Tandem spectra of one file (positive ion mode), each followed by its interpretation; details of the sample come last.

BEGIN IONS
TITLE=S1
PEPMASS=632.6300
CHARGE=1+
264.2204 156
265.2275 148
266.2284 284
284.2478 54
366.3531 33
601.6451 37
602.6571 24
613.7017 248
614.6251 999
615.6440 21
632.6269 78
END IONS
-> Ion formula probably C42H82NO2+. This scan alone may not settle the call. Eluted at 57.4 min.

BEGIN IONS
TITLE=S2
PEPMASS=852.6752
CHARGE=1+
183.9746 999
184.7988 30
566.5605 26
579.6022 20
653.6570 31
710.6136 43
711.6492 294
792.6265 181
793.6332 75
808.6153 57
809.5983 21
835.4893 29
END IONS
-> Ion formula probably C50H95NO7P+. Class: Glycerophospholipids. This scan alone may not settle the call. (p = 0.81). Eluted at 57.6 min.
Fragment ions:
  710.6136: C43H85NO4P+
  808.6153: C47H87NO7P+ (C3H8 lost)

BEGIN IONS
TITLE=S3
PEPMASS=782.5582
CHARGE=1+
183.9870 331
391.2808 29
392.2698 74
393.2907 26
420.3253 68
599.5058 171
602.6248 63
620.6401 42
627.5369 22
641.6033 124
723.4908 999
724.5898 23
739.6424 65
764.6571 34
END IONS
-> A weak lead: PC 34:1, C42H82NO8P, [M+Na]+. This scan alone may not settle the call. (p = 0.64). Eluted at 57.6 min.
Fragment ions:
  641.6033: C40H81O5+
  723.4908: C39H73NaO8P+ (C3H9N lost)

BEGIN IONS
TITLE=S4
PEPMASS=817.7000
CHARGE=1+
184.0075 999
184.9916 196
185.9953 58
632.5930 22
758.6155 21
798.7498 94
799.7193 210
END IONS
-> Ion formula probably C47H96N2O6P+. The selected precursor is its M+2 isotope peak. Eluted at 57.8 min.

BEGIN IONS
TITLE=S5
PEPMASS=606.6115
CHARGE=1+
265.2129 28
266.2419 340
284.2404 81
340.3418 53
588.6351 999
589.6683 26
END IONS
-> The ion is C40H80NO2+. This scan alone may not settle the call. Much of the strong signal is not assigned to this ion. Eluted at 57.9 min.

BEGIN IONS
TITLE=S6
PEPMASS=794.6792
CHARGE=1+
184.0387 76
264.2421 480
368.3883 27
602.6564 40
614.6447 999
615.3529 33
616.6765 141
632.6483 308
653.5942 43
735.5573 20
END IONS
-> Ion formula probably C48H92NO7+. This scan alone may not settle the call. Eluted at 58.0 min.

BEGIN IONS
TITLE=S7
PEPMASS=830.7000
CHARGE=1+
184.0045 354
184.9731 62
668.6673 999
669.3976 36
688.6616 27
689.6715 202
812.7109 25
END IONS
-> A weak lead: HexCer 42:0;O3, C48H95NO9, [M+H]+. This scan alone may not settle the call. (p = 0.58). Eluted at 58.1 min.
Fragment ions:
  668.6673: C46H86NO+

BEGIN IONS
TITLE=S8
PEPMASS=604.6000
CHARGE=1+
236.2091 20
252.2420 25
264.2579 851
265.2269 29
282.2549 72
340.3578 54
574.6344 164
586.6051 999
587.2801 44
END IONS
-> Ion formula probably C40H78NO2+. This scan alone may not settle the call. Much of the strong signal is not assigned to this ion. Eluted at 58.1 min.

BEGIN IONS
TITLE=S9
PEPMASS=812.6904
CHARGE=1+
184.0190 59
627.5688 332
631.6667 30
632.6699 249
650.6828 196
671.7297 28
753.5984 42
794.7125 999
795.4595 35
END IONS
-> Ion formula probably C48H94NO8+. Much of the strong signal is not assigned to this ion. Eluted at 58.1 min.

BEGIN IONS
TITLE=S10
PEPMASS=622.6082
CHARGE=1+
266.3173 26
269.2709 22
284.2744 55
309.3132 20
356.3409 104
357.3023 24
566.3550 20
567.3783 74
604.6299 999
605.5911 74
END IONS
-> The ion is C40H80NO3+. This scan alone may not settle the call. Eluted at 58.2 min.

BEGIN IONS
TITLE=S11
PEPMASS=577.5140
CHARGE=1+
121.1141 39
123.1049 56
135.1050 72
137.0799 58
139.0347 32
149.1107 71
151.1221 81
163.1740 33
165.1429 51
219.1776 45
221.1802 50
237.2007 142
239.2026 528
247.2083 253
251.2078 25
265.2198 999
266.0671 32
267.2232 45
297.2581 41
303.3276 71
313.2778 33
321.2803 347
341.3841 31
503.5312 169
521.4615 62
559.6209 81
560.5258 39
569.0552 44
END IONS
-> The ion is C37H69O4+. This scan alone may not settle the call. Eluted at 58.2 min.

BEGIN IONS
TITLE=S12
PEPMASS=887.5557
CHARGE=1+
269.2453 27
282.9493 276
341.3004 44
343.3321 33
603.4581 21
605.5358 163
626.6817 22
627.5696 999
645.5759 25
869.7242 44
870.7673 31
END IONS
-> The ion is C45H85NaO13P+. This scan alone may not settle the call. Eluted at 58.3 min.

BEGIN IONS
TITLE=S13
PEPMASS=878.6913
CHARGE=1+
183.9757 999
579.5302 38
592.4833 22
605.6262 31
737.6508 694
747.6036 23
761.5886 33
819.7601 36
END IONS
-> Ion formula probably C52H97NO7P+. This scan alone may not settle the call. (p = 0.70). Eluted at 58.3 min.
Fragment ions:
  737.6508: C46H90O4P+

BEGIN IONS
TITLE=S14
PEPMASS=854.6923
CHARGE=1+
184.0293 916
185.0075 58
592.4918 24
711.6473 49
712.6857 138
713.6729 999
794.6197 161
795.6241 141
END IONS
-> Likely formula C50H96NO7P ([M+H]+, ion C50H97NO7P+). This scan alone may not settle the call. (p = 0.79). Eluted at 58.3 min.
Fragment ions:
  713.6729: C48H89O3+

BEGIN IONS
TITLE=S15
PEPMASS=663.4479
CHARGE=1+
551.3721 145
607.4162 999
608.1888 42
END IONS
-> The ion is C42H64O4P+. This scan alone may not settle the call. Much of the strong signal is not assigned to this ion. Eluted at 58.3 min.

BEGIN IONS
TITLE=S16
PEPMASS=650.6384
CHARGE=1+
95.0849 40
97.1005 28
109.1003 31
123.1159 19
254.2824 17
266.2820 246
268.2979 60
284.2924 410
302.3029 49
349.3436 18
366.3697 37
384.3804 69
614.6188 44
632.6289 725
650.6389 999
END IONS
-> A weak lead: Cer 42:1;O2, C42H83NO3, [M+H]+. (p = 0.51). Eluted at 58.4 min.
Fragment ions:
  95.0849: C7H11+
  109.1003: C8H13+
  266.2820: C18H36N+
  268.2979: C18H38N+
  284.2924: C18H38NO+
  302.3029: C18H40NO2+
  366.3697: C24H48NO+
  384.3804: C24H50NO2+
  614.6188: C42H80NO+ (2 H2O lost)
  632.6289: C42H82NO2+ (H2O lost)
  650.6389: C42H84NO3+ precursor

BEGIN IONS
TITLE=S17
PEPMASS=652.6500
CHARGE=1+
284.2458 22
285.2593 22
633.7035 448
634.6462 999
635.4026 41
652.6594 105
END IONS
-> Reads as inorganic or metal-containing ion. This scan alone may not settle the call. (p = 0.78). Eluted at 58.7 min.

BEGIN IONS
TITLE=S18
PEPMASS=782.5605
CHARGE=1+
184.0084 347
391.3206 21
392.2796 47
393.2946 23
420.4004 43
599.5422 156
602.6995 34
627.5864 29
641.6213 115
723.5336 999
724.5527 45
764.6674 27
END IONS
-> Ion formula probably C42H82NNaO8P+. Eluted at 58.8 min.

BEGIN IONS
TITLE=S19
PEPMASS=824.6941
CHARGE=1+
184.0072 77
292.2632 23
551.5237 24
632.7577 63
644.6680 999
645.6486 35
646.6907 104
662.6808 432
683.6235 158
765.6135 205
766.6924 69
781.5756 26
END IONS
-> A weak lead: HexCer 43:2;O2, C49H93NO8, [M+H]+. This scan alone may not settle the call. (p = 0.51). Eluted at 58.9 min.
Fragment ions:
  184.0072: C3H6NO8+
  644.6680: C44H86NO+

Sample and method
Species: Homo sapiens
Mass spectrometer: LTQ Orbitrap Velos
Preparation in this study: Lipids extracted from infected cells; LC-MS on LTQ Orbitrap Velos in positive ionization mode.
Dose: MOI 5
Treatment: icSARS-CoV delta ORF6 mutant infection
Method: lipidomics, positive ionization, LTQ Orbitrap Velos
Time: 48 h post-infection
Strain: 2B4
Material: cells
Study: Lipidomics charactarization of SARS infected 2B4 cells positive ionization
